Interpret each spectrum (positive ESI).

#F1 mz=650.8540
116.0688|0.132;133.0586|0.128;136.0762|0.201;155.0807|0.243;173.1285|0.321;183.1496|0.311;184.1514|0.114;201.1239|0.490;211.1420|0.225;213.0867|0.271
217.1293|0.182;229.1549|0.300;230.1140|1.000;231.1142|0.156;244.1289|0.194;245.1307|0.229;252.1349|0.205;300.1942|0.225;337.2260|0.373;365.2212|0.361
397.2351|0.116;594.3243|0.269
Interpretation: By mass alone: 136.0762 C8H10NO+, 116.0688 C5H10NO2+. Possible markers: 136.0762 (tyrosine immonium). tR 5.1 min.

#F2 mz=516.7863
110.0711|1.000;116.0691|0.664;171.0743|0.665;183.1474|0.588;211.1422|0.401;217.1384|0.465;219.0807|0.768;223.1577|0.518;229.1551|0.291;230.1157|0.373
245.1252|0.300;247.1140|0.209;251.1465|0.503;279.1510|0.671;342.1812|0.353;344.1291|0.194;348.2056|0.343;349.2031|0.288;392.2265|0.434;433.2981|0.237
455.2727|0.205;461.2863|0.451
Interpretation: By mass alone: 116.0691 C5H10NO2+. tR 5.1 min.

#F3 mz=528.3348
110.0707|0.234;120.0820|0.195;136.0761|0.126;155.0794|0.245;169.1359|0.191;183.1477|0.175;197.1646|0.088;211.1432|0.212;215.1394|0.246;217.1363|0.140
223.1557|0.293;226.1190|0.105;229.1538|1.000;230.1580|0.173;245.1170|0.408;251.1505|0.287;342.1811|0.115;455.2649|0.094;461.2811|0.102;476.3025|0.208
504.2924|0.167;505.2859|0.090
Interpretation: By mass alone: 136.0761 C8H10NO+. tR 5.2 min.

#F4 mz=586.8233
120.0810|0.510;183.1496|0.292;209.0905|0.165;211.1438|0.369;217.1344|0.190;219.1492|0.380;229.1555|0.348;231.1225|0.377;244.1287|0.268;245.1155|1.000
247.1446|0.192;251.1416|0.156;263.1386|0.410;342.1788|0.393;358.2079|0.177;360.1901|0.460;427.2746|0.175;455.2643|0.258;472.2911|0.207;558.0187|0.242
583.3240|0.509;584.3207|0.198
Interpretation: By mass alone: 120.0810 C8H10N+. Possible markers: 120.0810 (phenylalanine immonium). tR 5.4 min.

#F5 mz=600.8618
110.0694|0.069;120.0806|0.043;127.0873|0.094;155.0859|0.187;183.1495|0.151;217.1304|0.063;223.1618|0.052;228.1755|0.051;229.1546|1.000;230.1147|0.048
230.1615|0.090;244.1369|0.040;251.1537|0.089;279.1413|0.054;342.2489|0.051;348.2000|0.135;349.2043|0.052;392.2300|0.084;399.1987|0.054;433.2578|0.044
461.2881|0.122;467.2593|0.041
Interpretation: By mass alone: 155.0859 C12H11+, 127.0873 C6H11N2O+. tR 5.7 min.

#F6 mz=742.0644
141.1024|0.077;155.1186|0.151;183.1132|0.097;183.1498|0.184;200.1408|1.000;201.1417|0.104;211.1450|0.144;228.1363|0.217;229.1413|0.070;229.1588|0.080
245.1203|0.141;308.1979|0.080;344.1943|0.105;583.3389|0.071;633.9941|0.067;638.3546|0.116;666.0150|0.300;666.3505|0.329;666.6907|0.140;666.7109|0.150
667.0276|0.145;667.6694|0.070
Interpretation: Mass differences fit C2H5NO2 to 667.0276. By mass alone: 141.1024 C7H13N2O+. tR 5.8 min.

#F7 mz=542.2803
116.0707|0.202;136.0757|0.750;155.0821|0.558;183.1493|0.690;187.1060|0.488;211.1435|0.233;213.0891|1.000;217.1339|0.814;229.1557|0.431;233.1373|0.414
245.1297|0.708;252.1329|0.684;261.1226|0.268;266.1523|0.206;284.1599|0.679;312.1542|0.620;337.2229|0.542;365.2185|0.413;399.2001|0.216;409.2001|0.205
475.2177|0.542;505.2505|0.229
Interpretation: By mass alone: 116.0707 C5H10NO2+. tR 5.9 min.

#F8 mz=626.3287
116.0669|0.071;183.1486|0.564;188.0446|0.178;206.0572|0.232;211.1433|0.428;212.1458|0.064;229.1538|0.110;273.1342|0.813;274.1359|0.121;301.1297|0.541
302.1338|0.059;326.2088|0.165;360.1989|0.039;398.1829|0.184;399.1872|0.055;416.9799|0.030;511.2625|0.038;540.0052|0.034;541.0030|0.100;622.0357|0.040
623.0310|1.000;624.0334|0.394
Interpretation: Likely formula C31H43N7O7 ([M+H]+, ion C31H44N7O7+). tR 6.0 min.
Annotated peaks: 183.1486 C10H19N2O+; 188.0446 C9H6N3O2+; 211.1433 C11H19N2O2+; 229.1538 C11H21N2O3+; 398.1829 C20H24N5O4+

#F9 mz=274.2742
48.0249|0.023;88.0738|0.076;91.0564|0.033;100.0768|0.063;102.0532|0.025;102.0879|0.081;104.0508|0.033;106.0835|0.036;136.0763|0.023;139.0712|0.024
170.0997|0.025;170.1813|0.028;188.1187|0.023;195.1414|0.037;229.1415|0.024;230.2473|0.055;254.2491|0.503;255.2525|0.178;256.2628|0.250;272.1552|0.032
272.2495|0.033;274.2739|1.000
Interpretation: Ion formula C16H36NO2+; adduct and structure open. A better scan would help confirm this. tR 6.0 min.

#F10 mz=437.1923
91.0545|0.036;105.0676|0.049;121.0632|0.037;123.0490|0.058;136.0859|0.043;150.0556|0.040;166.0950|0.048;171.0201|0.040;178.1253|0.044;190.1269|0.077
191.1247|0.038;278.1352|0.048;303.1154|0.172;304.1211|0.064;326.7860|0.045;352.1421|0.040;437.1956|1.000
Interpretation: Likely formula C24H30O6 ([M+Na]+, ion C24H30NaO6+). A better scan would help confirm this. tR 6.1 min.
Annotated peaks: 91.0545 C7H7+; 121.0632 C8H9O+; 437.1956 precursor
Possible structures for C24H30O6 [M+Na]+ (probability): Dimethyldibenzylidene sorbitol, Cc1ccc(C2OC3COC(c4ccc(C)c(C)c4)OC3C(C(O)CO)O2)cc1C: 0.21; CCc1ccc(C2OC3COC(c4ccc(CC)cc4)OC3C(C(O)CO)O2)cc1: 0.05; Cc1ccc(C2OC3COC(c4ccc(C)cc4C)OC3C(C(O)CO)O2)c(C)c1: 0.04; Cc1ccc(C2OCC(C3OC(c4ccc(C)c(C)c4)OC3C(O)CO)O2)cc1C: 0.04; none of these: 0.66

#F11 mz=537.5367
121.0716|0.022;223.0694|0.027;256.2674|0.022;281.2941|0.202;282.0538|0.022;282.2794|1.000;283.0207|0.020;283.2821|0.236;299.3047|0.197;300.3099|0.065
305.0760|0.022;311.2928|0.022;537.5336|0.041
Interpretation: [M+H]+ of C34H68N2O2; a weak lead is N-[2-(hexadecanoylamino)ethyl]hexadecanamide, CCCCCCCCCCCCCCCC(=O)NCCNC(=O)CCCCCCCCCCCCCCC or something close to it. Likely class: Fatty Acyls. tR 6.4 min.
Annotated peaks: 281.2941 C18H37N2+; 282.2794 C18H36NO+; 299.3047 C18H39N2O+; 537.5336 precursor
Possible structures for C34H68N2O2 [M+H]+ (probability): N-[2-(hexadecanoylamino)ethyl]hexadecanamide, CCCCCCCCCCCCCCCC(=O)NCCNC(=O)CCCCCCCCCCCCCCC: 0.67; none of these: 0.33

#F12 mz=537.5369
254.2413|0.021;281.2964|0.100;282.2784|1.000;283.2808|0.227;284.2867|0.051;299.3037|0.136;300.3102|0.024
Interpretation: [M+H]+ of C34H68N2O2; a weak lead is N-[2-(hexadecanoylamino)ethyl]hexadecanamide, CCCCCCCCCCCCCCCC(=O)NCCNC(=O)CCCCCCCCCCCCCCC or something close to it. Likely class: Fatty Acyls. tR 6.4 min.
Annotated peaks: 282.2784 C18H36NO+; 299.3037 C18H39N2O+
Possible structures for C34H68N2O2 [M+H]+ (probability): N-[2-(hexadecanoylamino)ethyl]hexadecanamide, CCCCCCCCCCCCCCCC(=O)NCCNC(=O)CCCCCCCCCCCCCCC: 0.67; none of these: 0.33

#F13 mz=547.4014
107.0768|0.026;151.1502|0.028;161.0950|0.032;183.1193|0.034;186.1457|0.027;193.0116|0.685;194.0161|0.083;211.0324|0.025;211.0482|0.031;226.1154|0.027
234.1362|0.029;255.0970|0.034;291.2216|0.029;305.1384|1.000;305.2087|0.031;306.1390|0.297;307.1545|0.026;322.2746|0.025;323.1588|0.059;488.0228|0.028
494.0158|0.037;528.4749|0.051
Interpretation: Likely formula C33H54O6 ([M+H]+, ion C33H55O6+). Likely class: Benzene and substituted derivatives. A better scan would help confirm this. tR 6.4 min.
Annotated peaks: 193.0116 C9H5O5+; 305.1384 C17H21O5+
Possible structures for C33H54O6 [M+H]+ (probability): Tris(2-ethylhexyl)trimellitate, CCCCC(CC)COC(=O)c1ccc(C(=O)OCC(CC)CCCC)c(C(=O)OCC(CC)CCCC)c1: 0.25; trioctyl benzene-1,2,4-tricarboxylate, CCCCCCCCOC(=O)c1ccc(C(=O)OCCCCCCCC)c(C(=O)OCCCCCCCC)c1: 0.17; tris(6-methylheptyl) benzene-1,2,4-tricarboxylate, CC(C)CCCCCOC(=O)c1ccc(C(=O)OCCCCCC(C)C)c(C(=O)OCCCCCC(C)C)c1: 0.04; trioctan-2-yl benzene-1,2,4-tricarboxylate, CCCCCCC(C)OC(=O)c1ccc(C(=O)OC(C)CCCCCC)c(C(=O)OC(C)CCCCCC)c1: 0.04; none of these: 0.50

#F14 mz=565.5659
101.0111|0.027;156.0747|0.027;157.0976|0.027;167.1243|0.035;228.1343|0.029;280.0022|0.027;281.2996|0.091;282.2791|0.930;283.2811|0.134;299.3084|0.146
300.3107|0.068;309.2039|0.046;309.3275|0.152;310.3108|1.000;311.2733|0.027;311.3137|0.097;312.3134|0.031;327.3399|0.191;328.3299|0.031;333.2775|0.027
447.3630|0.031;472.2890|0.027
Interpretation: Likely N-[2-(hexadecanoylamino)ethyl]octadecanamide, CCCCCCCCCCCCCCCCCC(=O)NCCNC(=O)CCCCCCCCCCCCCCC or a close isomer (C36H72N2O2, [M+H]+). Likely class: Fatty Acyls. A better scan would help confirm this. tR 6.5 min.
Annotated peaks: 282.2791 C18H36NO+; 309.3275 C20H41N2+; 310.3108 C20H40NO+
Possible structures for C36H72N2O2 [M+H]+ (probability): N-[2-(hexadecanoylamino)ethyl]octadecanamide, CCCCCCCCCCCCCCCCCC(=O)NCCNC(=O)CCCCCCCCCCCCCCC: 0.74; none of these: 0.26

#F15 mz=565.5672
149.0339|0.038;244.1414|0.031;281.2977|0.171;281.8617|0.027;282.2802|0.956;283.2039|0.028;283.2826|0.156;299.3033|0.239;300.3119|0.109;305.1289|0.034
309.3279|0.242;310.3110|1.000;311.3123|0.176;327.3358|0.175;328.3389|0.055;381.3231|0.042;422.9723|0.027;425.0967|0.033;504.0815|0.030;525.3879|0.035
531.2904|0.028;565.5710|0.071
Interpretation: Likely N-[2-(hexadecanoylamino)ethyl]octadecanamide, CCCCCCCCCCCCCCCCCC(=O)NCCNC(=O)CCCCCCCCCCCCCCC or a close isomer (C36H72N2O2, [M+H]+). Likely class: Fatty Acyls. tR 6.5 min.
Annotated peaks: 282.2802 C18H36NO+; 299.3033 C18H39N2O+; 310.3110 C20H40NO+; 327.3358 C20H43N2O+
Possible structures for C36H72N2O2 [M+H]+ (probability): N-[2-(hexadecanoylamino)ethyl]octadecanamide, CCCCCCCCCCCCCCCCCC(=O)NCCNC(=O)CCCCCCCCCCCCCCC: 0.73; none of these: 0.27

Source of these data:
Sample origin: Staphylococcus aureus
MS platform: impact
Strain: D592
Method: positive polarity, MS2
Time: 1.50 h
Medium: CA-MHB
Study: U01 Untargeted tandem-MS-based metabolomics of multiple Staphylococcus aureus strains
